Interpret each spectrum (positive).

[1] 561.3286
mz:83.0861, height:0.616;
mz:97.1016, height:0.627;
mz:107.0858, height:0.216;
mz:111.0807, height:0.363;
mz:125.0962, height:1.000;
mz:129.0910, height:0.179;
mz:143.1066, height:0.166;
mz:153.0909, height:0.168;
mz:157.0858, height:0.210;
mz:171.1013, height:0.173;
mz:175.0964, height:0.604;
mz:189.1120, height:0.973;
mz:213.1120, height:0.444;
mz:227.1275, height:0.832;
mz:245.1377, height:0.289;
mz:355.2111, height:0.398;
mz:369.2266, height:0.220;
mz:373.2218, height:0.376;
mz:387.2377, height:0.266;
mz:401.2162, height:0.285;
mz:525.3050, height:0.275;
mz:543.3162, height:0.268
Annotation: Best ion formula, uncertain: C28H49O11+. Retention 4.6 min.
Peak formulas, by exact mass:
  83.0861 C6H11+
  97.1016 C7H13+
  107.0858 C8H11+
  111.0807 C7H11O+
  125.0962 C8H13O+
  129.0910 C7H13O2+
  143.1066 C8H15O2+
  153.0909 C9H13O2+
  157.0858 C8H13O3+
  171.1013 C9H15O3+
  175.0964 C8H15O4+
  189.1120 C9H17O4+
  213.1120 C11H17O4+
  227.1275 C12H19O4+
  245.1377 C12H21O5+
  355.2111 C19H31O6+
  369.2266 C20H33O6+
  373.2218 C19H33O7+
  387.2377 C20H35O7+
  401.2162 C20H33O8+
  525.3050 C28H45O9+
  543.3162 C28H47O10+

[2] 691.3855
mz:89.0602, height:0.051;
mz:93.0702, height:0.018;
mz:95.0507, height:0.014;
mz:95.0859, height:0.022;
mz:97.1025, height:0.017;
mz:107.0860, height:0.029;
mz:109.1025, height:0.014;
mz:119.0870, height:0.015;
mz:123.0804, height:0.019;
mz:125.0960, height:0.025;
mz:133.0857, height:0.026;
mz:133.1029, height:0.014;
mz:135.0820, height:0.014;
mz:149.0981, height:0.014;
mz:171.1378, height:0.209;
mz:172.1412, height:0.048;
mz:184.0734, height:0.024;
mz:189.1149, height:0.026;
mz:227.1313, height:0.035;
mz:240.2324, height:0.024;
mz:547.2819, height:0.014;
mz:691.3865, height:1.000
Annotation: Best ion formula, uncertain: C32H60NaO14+. This ion alone may not settle the call. (p = 0.58). Retention 4.6 min.
Peak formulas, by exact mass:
  89.0602 C4H9O2+
  93.0702 C7H9+
  95.0859 C7H11+
  107.0860 C8H11+
  123.0804 C8H11O+
  125.0960 C8H13O+
  133.0857 C6H13O3+
  171.1378 C10H19O2+
  184.0734 C9H12O4+•
  691.3865 precursor

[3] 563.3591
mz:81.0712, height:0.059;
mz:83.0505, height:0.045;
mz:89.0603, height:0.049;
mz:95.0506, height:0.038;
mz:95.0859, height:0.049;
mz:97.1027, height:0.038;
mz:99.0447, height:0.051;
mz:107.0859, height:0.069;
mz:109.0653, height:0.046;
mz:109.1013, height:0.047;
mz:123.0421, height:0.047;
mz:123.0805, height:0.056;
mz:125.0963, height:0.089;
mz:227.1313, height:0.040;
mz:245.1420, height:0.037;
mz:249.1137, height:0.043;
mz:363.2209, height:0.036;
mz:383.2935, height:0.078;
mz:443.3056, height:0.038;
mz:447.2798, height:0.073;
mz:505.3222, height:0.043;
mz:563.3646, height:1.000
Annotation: Small ions: 125.0963 C8H13O+, 123.0805 C8H11O+, 109.1013 C8H13+, 109.0653 C7H9O+, 107.0859 C8H11+, 99.0447 C5H7O2+, 95.0859 C7H11+, 89.0603 C4H9O2+. Retention 4.5 min.

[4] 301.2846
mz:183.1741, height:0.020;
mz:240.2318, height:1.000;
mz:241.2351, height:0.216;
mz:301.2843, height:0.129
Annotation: [M+H]+ of C17H36N2O2; probably lauramidopropyl dimethylamine oxide, CCCCCCCCCCCC(=O)NCCC[N+](C)(C)[O-] or a near isomer. (p = 0.76). Retention 4.5 min.
Peak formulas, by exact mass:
  240.2318 C15H30NO+
  301.2843 precursor
Candidates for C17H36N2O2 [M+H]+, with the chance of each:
  76% lauramidopropyl dimethylamine oxide, CCCCCCCCCCCC(=O)NCCC[N+](C)(C)[O-]
  24% none of these

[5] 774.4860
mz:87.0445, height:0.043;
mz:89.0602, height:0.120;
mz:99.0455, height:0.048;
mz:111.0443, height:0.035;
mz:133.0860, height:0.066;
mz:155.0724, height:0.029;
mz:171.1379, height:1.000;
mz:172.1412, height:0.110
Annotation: [M+NH4]+ of C36H68O16; best candidate, uncertain: CCCCCCCC(=O)OCCOCCOCCOCCOCCOCCOCCOCCOCCOCCOCCOC(=O)CCCCC(=O)O. (p = 0.68). Retention 4.6 min.
Peak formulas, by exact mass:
  87.0445 C4H7O2+
  89.0602 C4H9O2+
  133.0860 C6H13O3+
  171.1379 C10H19O2+
Candidates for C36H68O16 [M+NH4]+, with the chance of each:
  68% CCCCCCCC(=O)OCCOCCOCCOCCOCCOCCOCCOCCOCCOCCOCCOC(=O)CCCCC(=O)O
  32% none of these

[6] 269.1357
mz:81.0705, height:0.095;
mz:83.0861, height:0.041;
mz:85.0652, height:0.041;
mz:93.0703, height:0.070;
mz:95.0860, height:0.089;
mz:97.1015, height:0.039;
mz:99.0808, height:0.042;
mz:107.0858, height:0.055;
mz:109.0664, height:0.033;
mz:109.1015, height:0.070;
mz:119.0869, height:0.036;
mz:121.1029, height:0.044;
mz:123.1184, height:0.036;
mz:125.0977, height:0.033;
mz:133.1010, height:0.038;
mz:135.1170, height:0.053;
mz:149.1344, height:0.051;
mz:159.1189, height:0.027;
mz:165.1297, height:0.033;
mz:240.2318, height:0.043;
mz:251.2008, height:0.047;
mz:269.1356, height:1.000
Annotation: Best ion formula, uncertain: C12H22NaO5+. Retention 4.6 min.

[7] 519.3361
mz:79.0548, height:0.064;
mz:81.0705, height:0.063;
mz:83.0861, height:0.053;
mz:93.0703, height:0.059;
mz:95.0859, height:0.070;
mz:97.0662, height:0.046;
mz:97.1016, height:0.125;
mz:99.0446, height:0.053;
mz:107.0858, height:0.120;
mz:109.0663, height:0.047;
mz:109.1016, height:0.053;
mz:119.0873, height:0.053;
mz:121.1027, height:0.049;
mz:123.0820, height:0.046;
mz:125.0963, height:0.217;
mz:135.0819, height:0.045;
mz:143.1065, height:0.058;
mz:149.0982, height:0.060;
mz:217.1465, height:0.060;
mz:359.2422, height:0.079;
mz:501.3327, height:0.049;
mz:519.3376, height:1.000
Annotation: Small ions: 125.0963 C8H13O+, 109.1016 C8H13+, 107.0858 C8H11+, 99.0446 C5H7O2+, 97.1016 C7H13+, 95.0859 C7H11+, 93.0703 C7H9+, 83.0861 C6H11+, 81.0705 C6H9+, 79.0548 C6H7+. Retention 4.5 min.

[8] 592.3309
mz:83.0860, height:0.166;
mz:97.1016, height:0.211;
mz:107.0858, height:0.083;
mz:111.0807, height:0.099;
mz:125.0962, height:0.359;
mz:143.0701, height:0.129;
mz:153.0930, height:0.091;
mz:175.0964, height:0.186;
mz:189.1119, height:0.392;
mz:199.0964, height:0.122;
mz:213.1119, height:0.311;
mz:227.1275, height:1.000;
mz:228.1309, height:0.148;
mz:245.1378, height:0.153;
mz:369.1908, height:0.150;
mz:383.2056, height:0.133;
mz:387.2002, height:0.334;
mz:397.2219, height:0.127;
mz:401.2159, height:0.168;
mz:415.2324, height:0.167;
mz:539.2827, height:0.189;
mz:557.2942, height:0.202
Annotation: Best ion formula, uncertain: C28H50NO12+. Retention 4.6 min.
Peak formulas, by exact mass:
  83.0860 C6H11+
  97.1016 C7H13+
  107.0858 C8H11+
  111.0807 C7H11O+
  125.0962 C8H13O+
  143.0701 C7H11O3+
  175.0964 C8H15O4+
  189.1119 C9H17O4+
  199.0964 C10H15O4+
  213.1119 C11H17O4+
  227.1275 C12H19O4+
  245.1378 C12H21O5+
  369.1908 C19H29O7+
  383.2056 C20H31O7+
  387.2002 C19H31O8+
  397.2219 C21H33O7+
  401.2159 C20H33O8+
  415.2324 C21H35O8+
  557.2942 C28H45O11+

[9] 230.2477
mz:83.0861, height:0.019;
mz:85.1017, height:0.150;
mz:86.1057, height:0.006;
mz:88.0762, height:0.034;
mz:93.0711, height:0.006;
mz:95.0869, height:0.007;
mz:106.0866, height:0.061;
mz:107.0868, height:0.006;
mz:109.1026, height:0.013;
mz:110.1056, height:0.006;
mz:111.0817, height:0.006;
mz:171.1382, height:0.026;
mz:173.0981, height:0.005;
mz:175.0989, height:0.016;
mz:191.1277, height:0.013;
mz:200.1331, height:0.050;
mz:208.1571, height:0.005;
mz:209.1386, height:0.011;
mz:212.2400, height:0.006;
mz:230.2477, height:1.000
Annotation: Best ion formula, uncertain: C14H32NO+. (p = 0.70). Retention 4.6 min.
Peak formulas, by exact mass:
  83.0861 C6H11+
  85.1017 C6H13+
  88.0762 C4H10NO+
  230.2477 precursor

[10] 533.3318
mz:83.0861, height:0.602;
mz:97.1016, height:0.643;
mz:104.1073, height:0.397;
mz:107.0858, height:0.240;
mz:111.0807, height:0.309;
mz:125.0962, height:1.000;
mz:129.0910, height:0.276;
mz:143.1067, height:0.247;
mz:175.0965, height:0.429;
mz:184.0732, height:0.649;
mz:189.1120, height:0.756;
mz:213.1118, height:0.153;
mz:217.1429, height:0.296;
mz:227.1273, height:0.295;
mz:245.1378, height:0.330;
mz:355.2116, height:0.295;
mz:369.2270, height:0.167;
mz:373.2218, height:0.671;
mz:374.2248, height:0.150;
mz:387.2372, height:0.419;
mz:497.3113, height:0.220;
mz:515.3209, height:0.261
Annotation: Precursor loses H2O to 515.3209, 2 H2O to 497.3113. Small ions: 143.1067 C8H15O2+, 129.0910 C7H13O2+, 125.0962 C8H13O+, 111.0807 C7H11O+, 107.0858 C8H11+, 104.1073 C5H14NO+, 97.1016 C7H13+, 83.0861 C6H11+. Retention 4.5 min.

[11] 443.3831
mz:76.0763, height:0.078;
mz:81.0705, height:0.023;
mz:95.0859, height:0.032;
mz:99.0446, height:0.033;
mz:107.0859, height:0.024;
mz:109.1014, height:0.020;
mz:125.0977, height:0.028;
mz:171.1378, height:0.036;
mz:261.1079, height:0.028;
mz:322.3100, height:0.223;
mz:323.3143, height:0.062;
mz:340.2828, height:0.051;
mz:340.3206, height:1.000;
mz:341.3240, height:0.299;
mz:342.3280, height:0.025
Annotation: Best ion formula, uncertain: C25H51N2O4+. (p = 0.56). Retention 4.6 min.
Peak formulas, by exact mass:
  76.0763 C3H10NO+
  322.3100 C21H40NO+
  340.3206 C21H42NO2+
Candidates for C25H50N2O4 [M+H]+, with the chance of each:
  10% CCCCCCC(O)CCCCCCCCCCC(=O)NCCC[N+](C)(C)CC(=O)[O-] (in silico)
  4% CCCCCCCCCCCCCCCC(O)CC(=O)NCCC[N+](C)(C)CC(=O)[O-] (in silico)
  86% none of these

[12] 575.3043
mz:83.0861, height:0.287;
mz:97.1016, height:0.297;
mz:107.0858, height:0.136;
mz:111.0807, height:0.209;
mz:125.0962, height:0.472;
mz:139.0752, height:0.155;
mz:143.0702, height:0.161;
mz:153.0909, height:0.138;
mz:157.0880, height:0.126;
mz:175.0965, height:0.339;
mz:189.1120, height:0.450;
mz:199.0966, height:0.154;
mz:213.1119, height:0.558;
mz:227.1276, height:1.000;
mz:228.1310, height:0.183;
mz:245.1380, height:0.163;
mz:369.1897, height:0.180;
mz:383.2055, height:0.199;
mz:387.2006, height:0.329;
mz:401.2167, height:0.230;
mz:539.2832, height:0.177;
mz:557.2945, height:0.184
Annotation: Best ion formula, uncertain: C28H47O12+. Retention 4.6 min.
Peak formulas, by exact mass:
  83.0861 C6H11+
  97.1016 C7H13+
  107.0858 C8H11+
  111.0807 C7H11O+
  125.0962 C8H13O+
  139.0752 C8H11O2+
  143.0702 C7H11O3+
  153.0909 C9H13O2+
  175.0965 C8H15O4+
  189.1120 C9H17O4+
  199.0966 C10H15O4+
  213.1119 C11H17O4+
  227.1276 C12H19O4+
  245.1380 C12H21O5+
  369.1897 C19H29O7+
  383.2055 C20H31O7+
  387.2006 C19H31O8+
  401.2167 C20H33O8+
  557.2945 C28H45O11+

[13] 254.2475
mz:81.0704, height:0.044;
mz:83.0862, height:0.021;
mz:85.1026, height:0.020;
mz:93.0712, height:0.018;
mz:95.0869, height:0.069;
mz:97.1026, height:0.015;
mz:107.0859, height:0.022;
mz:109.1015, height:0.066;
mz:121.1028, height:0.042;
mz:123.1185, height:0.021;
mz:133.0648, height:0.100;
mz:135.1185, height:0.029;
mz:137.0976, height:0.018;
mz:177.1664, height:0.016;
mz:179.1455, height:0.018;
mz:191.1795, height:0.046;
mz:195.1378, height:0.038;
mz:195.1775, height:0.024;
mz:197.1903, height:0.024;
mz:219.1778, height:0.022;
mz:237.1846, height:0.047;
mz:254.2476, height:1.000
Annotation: Best ion formula, uncertain: C16H32NO+. Retention 4.6 min.

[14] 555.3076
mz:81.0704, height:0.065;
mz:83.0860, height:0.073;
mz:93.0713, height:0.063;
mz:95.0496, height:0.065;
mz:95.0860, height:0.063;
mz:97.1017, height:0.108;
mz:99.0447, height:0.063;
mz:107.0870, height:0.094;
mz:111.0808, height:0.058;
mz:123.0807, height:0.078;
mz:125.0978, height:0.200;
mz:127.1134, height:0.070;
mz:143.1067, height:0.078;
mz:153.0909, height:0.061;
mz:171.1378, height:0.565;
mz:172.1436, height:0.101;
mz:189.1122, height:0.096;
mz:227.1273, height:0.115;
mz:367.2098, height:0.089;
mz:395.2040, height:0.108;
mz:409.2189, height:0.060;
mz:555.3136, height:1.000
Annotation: Small ions: 143.1067 C8H15O2+, 123.0807 C8H11O+, 111.0808 C7H11O+, 99.0447 C5H7O2+, 97.1017 C7H13+, 95.0860 C7H11+, 95.0496 C6H7O+, 83.0860 C6H11+, 81.0704 C6H9+. Retention 4.5 min.

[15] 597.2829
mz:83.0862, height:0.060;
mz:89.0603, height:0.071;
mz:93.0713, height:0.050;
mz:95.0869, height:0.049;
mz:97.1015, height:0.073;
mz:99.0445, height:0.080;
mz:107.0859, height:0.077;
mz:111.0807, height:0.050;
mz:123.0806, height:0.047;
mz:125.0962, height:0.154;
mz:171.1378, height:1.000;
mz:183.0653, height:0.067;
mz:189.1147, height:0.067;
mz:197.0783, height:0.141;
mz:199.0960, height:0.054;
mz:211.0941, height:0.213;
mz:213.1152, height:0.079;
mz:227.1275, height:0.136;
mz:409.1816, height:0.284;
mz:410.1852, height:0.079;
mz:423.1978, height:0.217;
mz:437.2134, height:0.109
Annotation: Small ions: 125.0962 C8H13O+, 107.0859 C8H11+, 99.0445 C5H7O2+, 97.1015 C7H13+, 89.0603 C4H9O2+, 83.0862 C6H11+. Retention 4.6 min.

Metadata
Listed for the study as a whole: Homo sapiens, environmental samples
Instrument: Orbitrap (Q-Exactive)
Study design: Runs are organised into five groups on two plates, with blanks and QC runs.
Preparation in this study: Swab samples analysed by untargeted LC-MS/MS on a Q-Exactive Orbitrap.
Material: swab
